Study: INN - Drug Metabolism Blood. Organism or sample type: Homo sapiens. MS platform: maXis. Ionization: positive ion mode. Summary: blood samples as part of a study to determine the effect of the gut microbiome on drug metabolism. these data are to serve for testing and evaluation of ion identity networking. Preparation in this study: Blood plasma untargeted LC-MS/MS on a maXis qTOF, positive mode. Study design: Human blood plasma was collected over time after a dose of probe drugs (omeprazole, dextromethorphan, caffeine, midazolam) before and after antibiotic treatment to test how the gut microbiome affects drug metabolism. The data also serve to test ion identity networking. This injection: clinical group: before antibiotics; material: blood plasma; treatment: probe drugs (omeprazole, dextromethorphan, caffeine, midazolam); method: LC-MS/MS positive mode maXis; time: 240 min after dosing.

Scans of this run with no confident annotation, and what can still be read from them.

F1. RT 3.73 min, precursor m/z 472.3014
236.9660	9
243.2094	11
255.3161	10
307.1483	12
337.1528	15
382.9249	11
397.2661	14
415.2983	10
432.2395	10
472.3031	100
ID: Ion formula C26H43NNaO5+; adduct and structure open. This ion alone may not settle the call.

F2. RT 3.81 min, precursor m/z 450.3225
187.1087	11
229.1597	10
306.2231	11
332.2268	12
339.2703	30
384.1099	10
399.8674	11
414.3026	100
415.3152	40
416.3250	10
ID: Tentatively glycodeoxycholic acid, CC(CCC(=O)NCC(=O)O)C1CCC2C3CCC4CC(O)CCC4(C)C3CC(O)C12C or a related isomer (C26H43NO5, [M+H]+). Estimated probability 0.69.
Candidates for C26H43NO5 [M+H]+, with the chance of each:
0.26 glycodeoxycholic acid, CC(CCC(=O)NCC(=O)O)C1CCC2C3CCC4CC(O)CCC4(C)C3CC(O)C12C
0.74 none of these
Peak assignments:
m/z 229.1597 C16H21O+
m/z 339.2703 C24H35O+
m/z 414.3026 C26H40NO3+ (loss of 2 H2O)

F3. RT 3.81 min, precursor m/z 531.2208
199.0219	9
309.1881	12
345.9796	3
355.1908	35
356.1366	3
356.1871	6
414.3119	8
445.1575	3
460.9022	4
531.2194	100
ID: Best ion formula, uncertain: C26H36NaO10+. Estimated probability 0.66.

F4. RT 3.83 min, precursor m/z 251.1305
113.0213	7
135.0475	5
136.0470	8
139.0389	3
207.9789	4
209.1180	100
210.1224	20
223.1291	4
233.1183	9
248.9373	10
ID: Ion formula C14H19O4+; adduct and structure open. This scan alone may not settle the call. Estimated probability 0.94.
Candidates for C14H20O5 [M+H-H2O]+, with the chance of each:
0.20 CCCCCc1oc(CCC(=O)O)c(C(=O)O)c1C
0.80 none of these
Peak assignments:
m/z 209.1180 C12H17O3+ (loss of C2H2O)
m/z 233.1183 C14H17O3+ (loss of H2O)

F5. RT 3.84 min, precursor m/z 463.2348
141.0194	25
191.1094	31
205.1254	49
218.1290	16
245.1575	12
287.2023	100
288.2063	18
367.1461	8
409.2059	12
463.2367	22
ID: Best ion formula, uncertain: C25H35O8+. This scan alone may not settle the call. Estimated probability 0.77.
Peak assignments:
m/z 141.0194 C6H5O4+
m/z 287.2023 C19H27O2+
m/z 409.2059 C25H29O5+ (loss of 3 H2O)
m/z 463.2367 C25H35O8+ (precursor)

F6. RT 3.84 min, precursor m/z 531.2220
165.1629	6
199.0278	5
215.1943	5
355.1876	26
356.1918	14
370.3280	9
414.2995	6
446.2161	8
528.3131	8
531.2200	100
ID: Best ion formula, uncertain: C26H36NaO10+. This scan alone may not settle the call. Estimated probability 0.81.
Peak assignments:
m/z 355.1876 C20H28NaO4+
m/z 531.2200 C26H36NaO10+ (precursor)

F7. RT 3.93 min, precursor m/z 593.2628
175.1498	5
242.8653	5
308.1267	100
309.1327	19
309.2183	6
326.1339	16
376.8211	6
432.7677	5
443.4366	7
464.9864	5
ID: Best ion formula, uncertain: C36H37N2O6+. This scan alone may not settle the call. Estimated probability 0.77.
Peak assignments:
m/z 175.1498 C13H19+
m/z 308.1267 C19H18NO3+

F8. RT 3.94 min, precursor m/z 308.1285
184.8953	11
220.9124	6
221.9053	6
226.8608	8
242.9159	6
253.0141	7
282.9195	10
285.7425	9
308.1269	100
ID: Ion formula C17H19NNaO3+; adduct and structure open. This ion alone may not settle the call.

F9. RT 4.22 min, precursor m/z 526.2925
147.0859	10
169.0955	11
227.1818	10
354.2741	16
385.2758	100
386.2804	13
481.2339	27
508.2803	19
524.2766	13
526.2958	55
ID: Probably LPE 22:6, C27H44NO7P, as [M+H]+. Estimated probability 0.75.
Peak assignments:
m/z 227.1818 C17H23+
m/z 385.2758 C25H37O3+
m/z 481.2339 C25H38O7P+ (loss of C2H7N)
m/z 508.2803 C27H43NO6P+ (loss of H2O)
m/z 526.2958 C27H45NO7P+ (precursor)

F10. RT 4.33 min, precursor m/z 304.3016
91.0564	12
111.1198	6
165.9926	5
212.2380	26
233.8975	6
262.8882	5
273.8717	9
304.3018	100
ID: Best ion formula, uncertain: C21H38N+.

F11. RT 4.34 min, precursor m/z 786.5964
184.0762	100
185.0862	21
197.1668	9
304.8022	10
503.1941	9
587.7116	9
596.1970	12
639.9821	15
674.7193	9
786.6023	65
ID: Best ion formula, uncertain: C44H85NO8P+. Estimated probability 0.71.
Peak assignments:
m/z 184.0762 C12H10NO+
m/z 786.6023 C44H85NO8P+ (precursor)

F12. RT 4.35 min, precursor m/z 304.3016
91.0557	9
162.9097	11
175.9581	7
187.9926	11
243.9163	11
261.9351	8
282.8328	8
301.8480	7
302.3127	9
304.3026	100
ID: Best ion formula, uncertain: C21H38N+. This scan alone may not settle the call.

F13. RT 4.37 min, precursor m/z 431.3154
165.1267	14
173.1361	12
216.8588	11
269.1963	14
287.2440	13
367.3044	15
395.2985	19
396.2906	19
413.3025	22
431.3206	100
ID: Best ion formula, uncertain: C27H43O4+.

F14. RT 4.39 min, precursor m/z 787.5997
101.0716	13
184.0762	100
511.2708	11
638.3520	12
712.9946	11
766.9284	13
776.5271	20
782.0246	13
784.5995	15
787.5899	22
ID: Best ion formula, uncertain: C43H84N2O8P+.
Peak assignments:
m/z 101.0716 C4H9N2O+
m/z 184.0762 C12H10NO+
m/z 787.5899 C43H84N2O8P+ (precursor)

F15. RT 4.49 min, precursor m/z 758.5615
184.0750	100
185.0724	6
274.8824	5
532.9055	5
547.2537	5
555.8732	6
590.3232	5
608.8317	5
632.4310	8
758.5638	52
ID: C42H81NO8P+; most likely C42H80NO8P as [M+H]+. No structure assigned. This scan alone may not settle the call. Estimated probability 0.82.
Peak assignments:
m/z 632.4310 C33H63NO8P+
m/z 758.5638 C42H81NO8P+ (precursor)

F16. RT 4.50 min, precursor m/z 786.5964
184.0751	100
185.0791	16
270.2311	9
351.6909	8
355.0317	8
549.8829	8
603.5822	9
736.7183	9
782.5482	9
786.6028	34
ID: Best ion formula, uncertain: C44H85NO8P+. Class: Glycerophospholipids. Estimated probability 0.75.
Peak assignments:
m/z 603.5822 C37H80O3P+
m/z 786.6028 C44H85NO8P+ (precursor)

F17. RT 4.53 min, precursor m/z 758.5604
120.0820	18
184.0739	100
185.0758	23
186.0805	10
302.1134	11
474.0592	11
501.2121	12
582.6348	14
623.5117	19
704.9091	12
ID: C42H81NO8P+; most likely C42H80NO8P as [M+H]+. No structure assigned. This scan alone may not settle the call. Estimated probability 0.78.
Peak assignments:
m/z 120.0820 C8H10N+
m/z 302.1134 C13H21NO5P+

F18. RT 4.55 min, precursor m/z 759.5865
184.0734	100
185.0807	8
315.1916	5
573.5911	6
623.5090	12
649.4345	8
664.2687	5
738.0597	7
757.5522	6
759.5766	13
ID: Formula candidates: C43H84O8P+ (50% of fragment height).

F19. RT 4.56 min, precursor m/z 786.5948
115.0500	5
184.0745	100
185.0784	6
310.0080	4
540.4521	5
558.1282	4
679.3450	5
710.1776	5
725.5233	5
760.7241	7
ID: Best ion formula, uncertain: C44H85NO8P+. Estimated probability 0.56.
Peak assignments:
m/z 540.4521 C32H63NO3P+

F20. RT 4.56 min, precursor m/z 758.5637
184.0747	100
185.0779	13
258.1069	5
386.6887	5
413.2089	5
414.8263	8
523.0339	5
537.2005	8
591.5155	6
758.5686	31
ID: Best ion formula, uncertain: C42H81NO8P+. Estimated probability 0.60.

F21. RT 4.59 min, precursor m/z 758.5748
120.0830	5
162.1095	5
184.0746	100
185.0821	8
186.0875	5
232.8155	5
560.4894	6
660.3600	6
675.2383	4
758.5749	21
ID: Best ion formula, uncertain: C42H81NO8P+. Estimated probability 0.58.
Peak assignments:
m/z 185.0821 C9H13O4+
m/z 186.0875 C5H17NO4P+
m/z 758.5749 C42H81NO8P+ (precursor)

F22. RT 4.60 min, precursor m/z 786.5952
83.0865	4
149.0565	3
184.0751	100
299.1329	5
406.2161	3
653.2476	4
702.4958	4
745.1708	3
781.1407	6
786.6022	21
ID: Best ion formula, uncertain: C44H85NO8P+. Estimated probability 0.72.

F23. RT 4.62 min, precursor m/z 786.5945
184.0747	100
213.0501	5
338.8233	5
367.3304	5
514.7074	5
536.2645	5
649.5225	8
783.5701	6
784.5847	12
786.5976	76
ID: Best ion formula, uncertain: C44H85NO8P+. Estimated probability 0.56.
Peak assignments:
m/z 213.0501 C6H14O6P+
m/z 786.5976 C44H85NO8P+ (precursor)

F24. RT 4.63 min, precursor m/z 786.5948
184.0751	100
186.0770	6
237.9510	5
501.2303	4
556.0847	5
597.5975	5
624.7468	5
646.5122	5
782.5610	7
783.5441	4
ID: Best ion formula, uncertain: C44H85NO8P+. Estimated probability 0.75.
Peak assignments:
m/z 597.5975 C42H77O+
m/z 646.5122 C36H73NO6P+

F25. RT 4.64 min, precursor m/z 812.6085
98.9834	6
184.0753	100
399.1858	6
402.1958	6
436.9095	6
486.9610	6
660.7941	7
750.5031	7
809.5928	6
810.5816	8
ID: Probably PC 38:3, C46H86NO8P, as [M+H]+. This scan alone may not settle the call. Estimated probability 0.83.
Peak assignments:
m/z 98.9834 H4O4P+

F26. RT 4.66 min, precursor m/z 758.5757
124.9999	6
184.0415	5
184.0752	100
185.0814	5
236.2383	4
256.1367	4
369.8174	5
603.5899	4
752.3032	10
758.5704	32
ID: Probably PC 34:2, C42H80NO8P, as [M+H]+. Estimated probability 0.75.
Peak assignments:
m/z 124.9999 C2H6O4P+
m/z 184.0415 C11H6NO2+
m/z 758.5704 C42H81NO8P+ (precursor)

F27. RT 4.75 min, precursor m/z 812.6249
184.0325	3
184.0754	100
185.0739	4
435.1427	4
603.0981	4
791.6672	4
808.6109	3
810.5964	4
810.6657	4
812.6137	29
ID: Probably PC 38:3, C46H86NO8P, as [M+H]+. This scan alone may not settle the call. Estimated probability 0.89.

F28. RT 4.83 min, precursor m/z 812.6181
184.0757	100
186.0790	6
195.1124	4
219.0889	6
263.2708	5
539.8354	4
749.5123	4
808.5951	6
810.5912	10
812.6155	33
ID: Probably PC 38:3, C46H86NO8P, as [M+H]+. Estimated probability 0.75.
Peak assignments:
m/z 184.0757 C12H10NO+
m/z 195.1124 C8H20O3P+
m/z 263.2708 C19H35+
m/z 812.6155 C46H87NO8P+ (precursor)

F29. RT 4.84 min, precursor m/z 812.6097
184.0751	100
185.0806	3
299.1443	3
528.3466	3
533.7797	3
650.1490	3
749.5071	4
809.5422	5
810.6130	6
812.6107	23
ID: Tentatively the lipid PC 38:3 (C46H86NO8P, [M+H]+). Estimated probability 0.58.

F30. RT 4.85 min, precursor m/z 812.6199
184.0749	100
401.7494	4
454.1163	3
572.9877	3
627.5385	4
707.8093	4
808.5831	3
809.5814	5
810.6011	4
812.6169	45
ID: C46H87NO8P+; most likely C46H86NO8P as [M+H]+. No structure assigned. Estimated probability 0.75.

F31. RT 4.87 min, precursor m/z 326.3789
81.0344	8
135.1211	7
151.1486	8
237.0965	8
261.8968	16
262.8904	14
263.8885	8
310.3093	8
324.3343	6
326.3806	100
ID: Best ion formula, uncertain: C22H48N+. This scan alone may not settle the call.

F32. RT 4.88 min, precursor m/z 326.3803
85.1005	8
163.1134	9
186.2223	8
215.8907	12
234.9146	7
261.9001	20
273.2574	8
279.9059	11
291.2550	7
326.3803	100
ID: Best ion formula, uncertain: C22H48N+. This scan alone may not settle the call.

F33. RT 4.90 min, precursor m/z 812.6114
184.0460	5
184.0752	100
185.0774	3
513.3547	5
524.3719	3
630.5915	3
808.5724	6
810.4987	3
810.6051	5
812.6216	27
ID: C46H87NO8P+; most likely C46H86NO8P as [M+H]+. No structure assigned. Estimated probability 0.75.
Peak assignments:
m/z 513.3547 C25H54O8P+
m/z 812.6216 C46H87NO8P+ (precursor)

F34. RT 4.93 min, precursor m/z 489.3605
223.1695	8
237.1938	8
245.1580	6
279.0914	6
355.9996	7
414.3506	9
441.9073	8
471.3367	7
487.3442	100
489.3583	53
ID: Best ion formula, uncertain: C30H49O5+. This scan alone may not settle the call.
